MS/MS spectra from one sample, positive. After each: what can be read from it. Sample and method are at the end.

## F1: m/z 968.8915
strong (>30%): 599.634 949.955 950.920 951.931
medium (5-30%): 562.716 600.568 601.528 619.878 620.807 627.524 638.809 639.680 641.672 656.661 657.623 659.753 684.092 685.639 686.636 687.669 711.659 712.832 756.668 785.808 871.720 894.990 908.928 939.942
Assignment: Best ion formula, uncertain: C63H116NO5+. The selected precursor is its M+2 isotope peak. Retention time: 72.4 min.

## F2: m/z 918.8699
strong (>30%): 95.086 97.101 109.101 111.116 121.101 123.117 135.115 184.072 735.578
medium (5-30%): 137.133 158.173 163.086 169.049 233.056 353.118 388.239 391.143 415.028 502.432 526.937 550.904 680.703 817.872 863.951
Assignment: Fragments with one fitting formula: 123.117 C9H15+, 121.101 C9H13+, 109.101 C8H13+, 97.101 C7H13+, 95.086 C7H11+. No formula scored well. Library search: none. Retention time: 72.3 min.

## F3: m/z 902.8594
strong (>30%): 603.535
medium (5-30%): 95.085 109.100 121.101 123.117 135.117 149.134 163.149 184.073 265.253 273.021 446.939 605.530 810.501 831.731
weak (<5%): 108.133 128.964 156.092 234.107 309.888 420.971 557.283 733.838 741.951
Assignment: Fragments with one fitting formula: 163.149 C12H19+, 135.117 C10H15+, 123.117 C9H15+, 121.101 C9H13+, 95.085 C7H11+. No formula scored well. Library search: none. Retention time: 72.4 min.

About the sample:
Organism: Homo sapiens
Mass spectrometer: LTQ Orbitrap Velos
Study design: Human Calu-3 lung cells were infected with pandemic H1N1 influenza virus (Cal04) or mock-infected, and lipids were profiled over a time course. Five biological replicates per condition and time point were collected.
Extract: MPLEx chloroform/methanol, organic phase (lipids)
Treatment: mock infection
Method: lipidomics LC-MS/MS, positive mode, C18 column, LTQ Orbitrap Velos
Strain: Calu-3
Time: 12 h
Material: cultured lung cells, lipid extract
Dataset: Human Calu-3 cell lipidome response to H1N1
